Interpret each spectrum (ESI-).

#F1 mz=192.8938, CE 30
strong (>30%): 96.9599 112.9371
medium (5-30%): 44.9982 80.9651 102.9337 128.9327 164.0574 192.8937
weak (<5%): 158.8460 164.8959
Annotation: Reads as inorganic or metal-containing ion. (p = 0.80). tR 91 s.

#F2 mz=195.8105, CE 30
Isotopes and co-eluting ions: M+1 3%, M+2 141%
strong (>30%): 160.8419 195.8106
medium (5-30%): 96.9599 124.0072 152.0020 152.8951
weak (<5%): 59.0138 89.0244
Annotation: Reads as inorganic or metal-containing ion. A better scan would help confirm this. (p = 0.76). tR 91 s.

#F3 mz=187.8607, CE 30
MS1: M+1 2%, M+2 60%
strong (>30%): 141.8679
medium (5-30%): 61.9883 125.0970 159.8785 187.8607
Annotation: Reads as inorganic or metal-containing ion. (p = 0.80). tR 91 s.

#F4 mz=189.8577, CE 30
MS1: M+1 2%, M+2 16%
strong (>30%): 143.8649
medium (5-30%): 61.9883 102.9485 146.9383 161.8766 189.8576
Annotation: Reads as inorganic or metal-containing ion. A better scan would help confirm this. (p = 0.78). tR 92 s.

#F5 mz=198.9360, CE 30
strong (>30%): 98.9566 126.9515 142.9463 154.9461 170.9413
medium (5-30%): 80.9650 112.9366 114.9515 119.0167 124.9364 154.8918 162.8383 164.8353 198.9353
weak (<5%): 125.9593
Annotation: Reads as inorganic or metal-containing ion. (p = 0.80). tR 92 s.

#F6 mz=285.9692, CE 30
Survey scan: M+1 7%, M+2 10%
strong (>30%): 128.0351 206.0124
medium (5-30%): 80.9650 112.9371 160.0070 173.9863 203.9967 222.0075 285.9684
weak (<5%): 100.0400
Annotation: Losses from the precursor: SO3 to 206.0124. Formula candidates: C6H8NO8S2- (86% of fragment height). If right, neutral C6H9NO8S2, [M-H]-. Under C6H8NO8S2-: assigned ions: 222.0075 C6H8NO6S-, 206.0124 C6H8NO5S-, 203.9967 C6H6NO5S-, 173.9863 C5H4NO4S-, 160.0070 C5H6NO3S-, 128.0351 C5H6NO3-, 112.9371 HO3S2-, 100.0400 C4H6NO2-, 80.9650 HO3S-. tR 92 s.

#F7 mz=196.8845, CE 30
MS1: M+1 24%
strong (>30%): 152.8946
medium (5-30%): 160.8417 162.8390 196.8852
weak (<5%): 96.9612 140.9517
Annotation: Reads as inorganic or metal-containing ion. (p = 0.80). tR 92 s.

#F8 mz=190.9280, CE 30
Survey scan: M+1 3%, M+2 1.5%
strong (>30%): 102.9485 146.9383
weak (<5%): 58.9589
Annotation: Reads as inorganic or metal-containing ion. (p = 0.80). tR 92 s.

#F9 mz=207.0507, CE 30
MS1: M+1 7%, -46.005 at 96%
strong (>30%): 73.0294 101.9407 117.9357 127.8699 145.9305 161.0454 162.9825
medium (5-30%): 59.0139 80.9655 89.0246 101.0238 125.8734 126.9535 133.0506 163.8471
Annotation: Composition C7H11O7-; not identified further. Some main peaks are unassigned, so the spectrum may be mixed. tR 92 s.

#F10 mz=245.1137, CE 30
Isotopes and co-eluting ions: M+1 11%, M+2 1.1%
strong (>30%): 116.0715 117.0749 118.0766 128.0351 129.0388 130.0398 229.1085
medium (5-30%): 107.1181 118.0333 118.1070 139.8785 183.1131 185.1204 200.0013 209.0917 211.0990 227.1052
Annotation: Composition C10H17N2O5-; not identified further. A better scan would help confirm this. tR 92 s.

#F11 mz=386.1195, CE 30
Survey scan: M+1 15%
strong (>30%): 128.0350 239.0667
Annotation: Best ion formula, uncertain: C15H20N3O9-. (p = 0.54). tR 93 s.
Annotated peaks: 239.0667 C10H11N2O5- | 128.0350 C5H6NO3-

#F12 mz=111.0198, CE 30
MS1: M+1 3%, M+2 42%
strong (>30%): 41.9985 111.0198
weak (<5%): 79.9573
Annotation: Likely formula C4H4N2O2 ([M-H]-, ion C4H3N2O2-). (p = 0.71). tR 93 s.
Ranked candidates for C4H4N2O2 [M-H]-: 36% Uracil, O=c1cc[nH]c(=O)[nH]1 | 64% none of these
Annotated peaks: 111.0198 precursor | 41.9985 CNO- loss of C3H3NO

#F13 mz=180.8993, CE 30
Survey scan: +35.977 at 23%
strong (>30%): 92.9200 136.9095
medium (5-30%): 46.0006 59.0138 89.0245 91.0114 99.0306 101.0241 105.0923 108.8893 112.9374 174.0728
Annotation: Reads as inorganic or metal-containing ion. (p = 0.80). tR 93 s.

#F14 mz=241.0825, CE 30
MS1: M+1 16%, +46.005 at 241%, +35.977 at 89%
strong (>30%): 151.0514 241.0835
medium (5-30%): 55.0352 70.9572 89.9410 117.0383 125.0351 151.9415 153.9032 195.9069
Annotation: Tentatively Thymidine, Cc1cn(C2CC(O)C(CO)O2)c(=O)[nH]c1=O (C10H14N2O5, [M-H]-). tR 93 s.

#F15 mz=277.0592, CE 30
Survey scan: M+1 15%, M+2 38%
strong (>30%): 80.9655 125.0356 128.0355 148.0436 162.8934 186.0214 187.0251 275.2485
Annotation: Composition C10H14ClN2O5-; not identified further. Another ion of the same compound would help confirm this. tR 93 s.

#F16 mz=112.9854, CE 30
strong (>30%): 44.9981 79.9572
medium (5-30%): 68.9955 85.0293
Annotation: Best ion formula, uncertain: C2F3O2-. The spectrum may be mixed. tR 94 s.

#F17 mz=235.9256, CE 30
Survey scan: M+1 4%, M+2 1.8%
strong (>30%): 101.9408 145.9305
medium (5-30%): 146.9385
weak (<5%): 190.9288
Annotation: Reads as inorganic or metal-containing ion. (p = 0.80). tR 94 s.

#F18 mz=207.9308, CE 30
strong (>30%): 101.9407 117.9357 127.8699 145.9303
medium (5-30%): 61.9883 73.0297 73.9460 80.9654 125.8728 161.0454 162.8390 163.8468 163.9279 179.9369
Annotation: Reads as inorganic or metal-containing ion. (p = 0.80). tR 94 s.

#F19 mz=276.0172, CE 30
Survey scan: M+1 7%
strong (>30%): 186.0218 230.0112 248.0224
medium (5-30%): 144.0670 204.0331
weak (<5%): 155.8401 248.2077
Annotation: Best ion formula, uncertain: C9H10NO7S-. (p = 0.67). tR 94 s.
Annotated peaks: 248.0224 C8H10NO6S- loss of CO | 204.0331 C7H10NO4S- loss of C2O3 | 186.0218 C7H8NO3S- loss of C2H2O4 | 144.0670 C6H10NO3-

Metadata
Organism or sample type: Mus musculus
MS platform: Thermo Orbitrap Exploris 120
Preparation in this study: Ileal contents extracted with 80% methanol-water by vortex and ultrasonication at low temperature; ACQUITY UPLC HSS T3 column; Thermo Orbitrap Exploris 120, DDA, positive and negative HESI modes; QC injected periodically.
Sample metadata: time: 8 weeks; dose: 0 mg/kg; strain: C57BL/6J; treatment: saline control (gavage); extract: 80% methanol-water; material: ileal contents
Data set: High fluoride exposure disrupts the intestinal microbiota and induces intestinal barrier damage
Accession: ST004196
